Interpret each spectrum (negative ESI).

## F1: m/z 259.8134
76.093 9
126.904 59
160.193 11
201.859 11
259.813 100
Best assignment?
Reads as inorganic or metal-containing ion. Estimated probability 0.65. It comes off at 25.1 min. Collision energy 30.

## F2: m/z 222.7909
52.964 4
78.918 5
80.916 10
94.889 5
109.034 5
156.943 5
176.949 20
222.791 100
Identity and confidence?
Reads as inorganic or metal-containing ion. Estimated probability 0.65. The spectrum may be mixed. It comes off at 25.1 min. Collision energy 30.

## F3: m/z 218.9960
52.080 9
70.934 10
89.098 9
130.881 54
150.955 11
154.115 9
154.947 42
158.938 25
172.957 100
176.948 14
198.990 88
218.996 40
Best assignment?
Reads as inorganic or metal-containing ion. Estimated probability 0.80. The spectrum may be mixed. It comes off at 25.2 min. Collision energy 30.

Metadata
MS platform: Thermo Q Exactive HF-X Orbitrap
Study design: Lipidomics of plasma lipoprotein fractions separated by size exclusion chromatography from transgenic mice carrying human PNPLA3 I148M or wild-type PNPLA3. The aim is to compare triglyceride abundance across VLDL fractions to assess VLDL secretion differences.
Method: reversed phase C30, polarity switching
Run type: pooled QC
Run details: material: Blood (plasma); chromatography: Reversed phase; Thermo Accucore C30 (150 x 2.1 mm, 2.6 µm); sec fraction: QC Pool
Dataset: Lipidomics characterization from plasma VLDL fractions isolated from human PNPLA3 wild type and human PNPLA3(I148M) knock in mice.
